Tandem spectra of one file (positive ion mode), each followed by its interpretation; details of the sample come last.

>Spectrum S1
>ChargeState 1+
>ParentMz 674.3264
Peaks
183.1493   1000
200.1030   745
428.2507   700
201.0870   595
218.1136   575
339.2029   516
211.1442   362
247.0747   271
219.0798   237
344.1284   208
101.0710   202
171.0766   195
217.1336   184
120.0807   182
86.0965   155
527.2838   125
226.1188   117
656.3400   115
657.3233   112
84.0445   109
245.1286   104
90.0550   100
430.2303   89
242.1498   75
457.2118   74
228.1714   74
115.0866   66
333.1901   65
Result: By mass alone: 171.0766 C7H11N2O3+, 120.0807 C8H10N+, 115.0866 C5H11N2O+, 101.0710 C4H9N2O+, 90.0550 C3H8NO2+, 86.0965 C5H12N+, 84.0445 C4H6NO+. Commonly read as 120.0807 (phenylalanine immonium), 86.0965 (leucine or isoleucine immonium), though other structures fit. tR 2.2 min.

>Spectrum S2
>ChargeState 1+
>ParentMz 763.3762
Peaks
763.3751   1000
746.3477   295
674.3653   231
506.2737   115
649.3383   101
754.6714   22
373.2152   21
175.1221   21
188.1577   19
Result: C36H52N8NaO9+; most likely C36H52N8O9 as [M+Na]+. No structure assigned. Estimated probability 0.80. tR 2.5 min.
Peaks:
763.3751 precursor
746.3477 C36H49N7NaO9+
649.3383 C34H45N6O7+
Candidates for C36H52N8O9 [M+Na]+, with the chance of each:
CCC(C)C(NC(=O)C1CCCN1C(=O)CNC(=O)C1CCCN1C(=O)C(N)Cc1ccccc1)C(=O)N1CCCC1C(=O)NC(CC(N)=O)C(=O)O: 0.30
something else: 0.70

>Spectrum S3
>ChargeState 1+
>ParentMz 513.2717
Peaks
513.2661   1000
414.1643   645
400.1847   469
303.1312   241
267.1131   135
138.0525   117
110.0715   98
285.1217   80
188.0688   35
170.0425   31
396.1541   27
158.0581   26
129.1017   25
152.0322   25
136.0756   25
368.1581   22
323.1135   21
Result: C25H38N4NaO6+; most likely C25H38N4O6 as [M+Na]+. No structure assigned. This scan alone may not settle the call. Estimated probability 0.89. tR 2.4 min.
Peaks:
513.2661 precursor
414.1643 C19H25N3NaO6+
400.1847 C19H27N3NaO5+
396.1541 C19H23N3NaO5+
285.1217 C14H18N2NaO3+
267.1131 C16H15N2O2+
188.0688 C9H11NNaO2+
170.0425 C5H9NNaO4+
158.0581 C8H9NNaO+
138.0525 C5H9NNaO2+
110.0715 C5H8N3+
Candidates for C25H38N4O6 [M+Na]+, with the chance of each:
tyrosyl-l-valyl-l-prolyl-l-leucine, CC(C)CC(NC(=O)C1CCCN1C(=O)C(NC(=O)C(N)Cc1ccc(O)cc1)C(C)C)C(=O)O: 0.16
something else: 0.84

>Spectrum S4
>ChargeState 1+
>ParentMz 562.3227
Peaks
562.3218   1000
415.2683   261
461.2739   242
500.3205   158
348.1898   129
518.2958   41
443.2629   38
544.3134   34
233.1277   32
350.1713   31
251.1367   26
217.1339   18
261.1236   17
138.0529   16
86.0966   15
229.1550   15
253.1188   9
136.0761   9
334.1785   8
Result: [M+Na]+ of C26H45N5O7; a weak lead is CCC(C)C(N)C(=O)N1CCCC1C(=O)N1CCCC1C(=O)NC(CC(C)C)C(=O)NC(C(=O)O)C(C)O or something close to it. Class: Polypeptides. Estimated probability 0.52. tR 2.2 min.
Peaks:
562.3218 precursor
544.3134 C26H43N5NaO6+
500.3205 C25H43N5NaO4+
461.2739 C22H38N4NaO5+
443.2629 C22H36N4NaO4+
350.1713 C17H24N3O5+
261.1236 C14H17N2O3+
251.1367 C11H20N2NaO3+
229.1550 C11H21N2O3+
217.1339 C13H17N2O+
138.0529 C5H9NNaO2+
86.0966 C5H12N+
Candidates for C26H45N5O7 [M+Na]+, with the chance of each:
CCC(C)C(N)C(=O)N1CCCC1C(=O)N1CCCC1C(=O)NC(CC(C)C)C(=O)NC(C(=O)O)C(C)O: 0.26
CCC(C)C(N)C(=O)N1CCCC1C(=O)N1CCCC1C(=O)NC(C(=O)NC(C(=O)O)C(C)O)C(C)CC (in silico): 0.05
CC(C)CC(N)C(=O)N1CCCC1C(=O)N1CCCC1C(=O)NC(CC(C)C)C(=O)NC(C(=O)O)C(C)O (in silico): 0.03
CCC(C)C(NC(=O)C1CCCN1C(=O)C1CCCN1C(=O)C(N)CC(C)C)C(=O)NC(C(=O)O)C(C)O (in silico): 0.03
something else: 0.63

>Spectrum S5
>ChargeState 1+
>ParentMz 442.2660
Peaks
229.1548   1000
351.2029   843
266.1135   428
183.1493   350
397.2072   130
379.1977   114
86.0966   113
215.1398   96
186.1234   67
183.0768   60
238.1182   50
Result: Tentative composition C20H36N5O6+. Estimated probability 0.59. tR 2.1 min.
Peaks:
397.2072 C18H29N4O6+
379.1977 C18H27N4O5+
351.2029 C17H27N4O4+
266.1135 C12H16N3O4+
238.1182 C11H16N3O3+
229.1548 C11H21N2O3+
215.1398 C10H19N2O3+
186.1234 C8H16N3O2+
183.1493 C10H19N2O+
183.0768 C8H11N2O3+
86.0966 C5H12N+

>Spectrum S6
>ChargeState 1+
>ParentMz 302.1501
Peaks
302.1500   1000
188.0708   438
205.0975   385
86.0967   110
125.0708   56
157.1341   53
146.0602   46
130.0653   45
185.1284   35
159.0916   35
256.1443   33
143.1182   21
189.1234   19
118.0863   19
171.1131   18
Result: [M+H]+ of C16H19N3O3; a weak lead is prolyltryptophan, O=C(O)C(Cc1c[nH]c2ccccc12)NC(=O)C1CCCN1 or something close to it. Estimated probability 0.69. tR 1.9 min.
Peaks:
302.1500 precursor
256.1443 C15H18N3O+
205.0975 C11H13N2O2+
188.0708 C11H10NO2+
171.1131 C8H15N2O2+
159.0916 C10H11N2+
146.0602 C9H8NO+
143.1182 C7H15N2O+
130.0653 C9H8N+
125.0708 C6H9N2O+
118.0863 C5H12NO2+
86.0967 C5H12N+
Candidates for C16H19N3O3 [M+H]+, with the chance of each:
prolyltryptophan, O=C(O)C(Cc1c[nH]c2ccccc12)NC(=O)C1CCCN1: 0.69
something else: 0.31

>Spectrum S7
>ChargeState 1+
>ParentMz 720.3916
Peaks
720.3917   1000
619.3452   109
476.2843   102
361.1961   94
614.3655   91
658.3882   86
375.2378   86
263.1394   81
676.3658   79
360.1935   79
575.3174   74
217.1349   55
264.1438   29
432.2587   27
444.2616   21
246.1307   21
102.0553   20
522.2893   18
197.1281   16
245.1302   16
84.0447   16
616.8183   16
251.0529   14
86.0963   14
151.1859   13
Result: C32H55N7NaO10+; most likely C32H55N7O10 as [M+Na]+. No structure assigned. This scan alone may not settle the call. Estimated probability 0.88. tR 2.0 min.
Peaks:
720.3917 precursor
263.1394 C14H19N2O3+
197.1281 C10H17N2O2+
102.0553 C4H8NO2+
86.0963 C5H12N+
84.0447 C4H6NO+

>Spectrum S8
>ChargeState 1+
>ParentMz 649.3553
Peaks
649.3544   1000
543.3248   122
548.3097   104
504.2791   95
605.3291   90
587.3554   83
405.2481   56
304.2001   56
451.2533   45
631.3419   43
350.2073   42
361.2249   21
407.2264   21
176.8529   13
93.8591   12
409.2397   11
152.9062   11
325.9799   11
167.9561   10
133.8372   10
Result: [M+Na]+ of C29H50N6O9; a weak lead is CCC(C)C(NC(=O)C1CCCN1C(=O)C(N)C(C)C)C(=O)NC(C(=O)N1CCCC1C(=O)NC(C(=O)O)C(C)O)C(C)O or something close to it. Class: Polypeptides. Estimated probability 0.52. tR 1.9 min.
Peaks:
649.3544 precursor
631.3419 C29H48N6NaO8+
587.3554 C28H48N6NaO6+
548.3097 C27H42N5O7+
504.2791 C23H39N5NaO6+
350.2073 C18H28N3O4+
304.2001 C15H27N3NaO2+
Candidates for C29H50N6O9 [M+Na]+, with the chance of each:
CCC(C)C(NC(=O)C1CCCN1C(=O)C(N)C(C)C)C(=O)NC(C(=O)N1CCCC1C(=O)NC(C(=O)O)C(C)O)C(C)O: 0.18
something else: 0.82

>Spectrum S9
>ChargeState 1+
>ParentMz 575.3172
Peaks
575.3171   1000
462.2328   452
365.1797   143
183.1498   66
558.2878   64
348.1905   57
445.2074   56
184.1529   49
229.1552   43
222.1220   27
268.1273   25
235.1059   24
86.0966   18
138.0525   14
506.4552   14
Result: [M+Na]+ of C26H44N6O7; a weak lead is CCC(C)C(NC(=O)C(N)CC(N)=O)C(=O)N1CCCC1C(=O)N1CCCC1C(=O)NC(CC(C)C)C(=O)O or something close to it. Class: Polypeptides. Estimated probability 0.52. tR 2.5 min.
Peaks:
575.3171 precursor
558.2878 C26H41N5NaO7+
462.2328 C20H33N5NaO6+
445.2074 C20H30N4NaO6+
268.1273 C10H19N3NaO4+
235.1059 C10H16N2NaO3+
229.1552 C11H21N2O3+
222.1220 C9H17N3NaO2+
184.1529 C6H19N5Na+
183.1498 C10H19N2O+
86.0966 C5H12N+
Candidates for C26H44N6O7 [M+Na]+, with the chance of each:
CCC(C)C(NC(=O)C(N)CC(N)=O)C(=O)N1CCCC1C(=O)N1CCCC1C(=O)NC(CC(C)C)C(=O)O: 0.43
CCC(C)C(NC(=O)C1CCCN1C(=O)C1CCCN1C(=O)C(NC(=O)C(N)CC(N)=O)C(C)CC)C(=O)O (in silico): 0.03
something else: 0.54

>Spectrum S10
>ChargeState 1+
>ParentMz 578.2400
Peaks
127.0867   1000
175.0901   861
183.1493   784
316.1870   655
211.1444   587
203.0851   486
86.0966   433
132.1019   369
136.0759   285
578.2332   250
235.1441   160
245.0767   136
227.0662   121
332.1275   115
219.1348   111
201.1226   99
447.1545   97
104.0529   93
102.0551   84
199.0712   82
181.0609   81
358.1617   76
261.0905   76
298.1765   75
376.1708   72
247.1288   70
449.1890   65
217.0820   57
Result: By mass alone: 136.0759 C8H10NO+, 127.0867 C6H11N2O+, 102.0551 C4H8NO2+, 86.0966 C5H12N+. Commonly read as 136.0759 (tyrosine immonium), 86.0966 (leucine or isoleucine immonium), though other structures fit. tR 2.1 min.

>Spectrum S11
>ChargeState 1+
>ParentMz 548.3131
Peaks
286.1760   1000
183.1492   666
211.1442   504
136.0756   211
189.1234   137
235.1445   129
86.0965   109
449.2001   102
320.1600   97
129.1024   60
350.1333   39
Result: By mass alone: 129.1024 C6H13N2O+, 86.0965 C5H12N+. Candidate ion formulas, none certain: C32H42N3O5+ 0.24. tR 2.2 min.

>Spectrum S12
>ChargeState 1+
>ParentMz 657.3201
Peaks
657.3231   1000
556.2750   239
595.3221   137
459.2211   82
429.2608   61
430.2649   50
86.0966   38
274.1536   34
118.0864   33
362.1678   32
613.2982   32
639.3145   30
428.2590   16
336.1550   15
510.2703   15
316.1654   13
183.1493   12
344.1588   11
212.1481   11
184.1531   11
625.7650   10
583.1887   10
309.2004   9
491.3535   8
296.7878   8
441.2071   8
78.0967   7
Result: By mass alone: 118.0864 C5H12NO2+, 86.0966 C5H12N+. Commonly read as 86.0966 (leucine or isoleucine immonium), though other structures fit. tR 2.3 min.

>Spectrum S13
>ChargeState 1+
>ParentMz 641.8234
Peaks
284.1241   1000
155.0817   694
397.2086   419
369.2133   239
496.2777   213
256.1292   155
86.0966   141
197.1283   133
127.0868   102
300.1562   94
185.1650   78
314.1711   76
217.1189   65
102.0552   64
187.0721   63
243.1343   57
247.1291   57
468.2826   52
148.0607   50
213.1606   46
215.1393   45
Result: By mass alone: 155.0817 C7H11N2O2+, 127.0868 C6H11N2O+, 102.0552 C4H8NO2+, 86.0966 C5H12N+. tR 1.8 min.

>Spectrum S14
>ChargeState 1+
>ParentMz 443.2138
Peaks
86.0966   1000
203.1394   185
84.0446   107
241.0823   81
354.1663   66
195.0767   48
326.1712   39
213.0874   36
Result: Tentative composition C19H31N4O8+. Estimated probability 0.83. tR 1.9 min.
Peaks:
354.1663 C16H24N3O6+
241.0823 C10H13N2O5+
203.1394 C9H19N2O3+
195.0767 C9H11N2O3+
86.0966 C5H12N+
84.0446 C4H6NO+

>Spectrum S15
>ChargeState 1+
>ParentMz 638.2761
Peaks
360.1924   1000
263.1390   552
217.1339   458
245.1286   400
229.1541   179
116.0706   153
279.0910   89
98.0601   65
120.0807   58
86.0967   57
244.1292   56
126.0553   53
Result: By mass alone: 126.0553 C6H8NO2+, 120.0807 C8H10N+, 116.0706 C5H10NO2+, 98.0601 C5H8NO+, 86.0967 C5H12N+. Candidate ion formulas, none certain: C26H44N3O15+ 0.08. tR 2.1 min.

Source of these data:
Organisms in the study include: Pseudomonas, Bacillus
Acquired on: Q Exactive
Time: 48 hours
Dataset: Pseud Bac timecourse
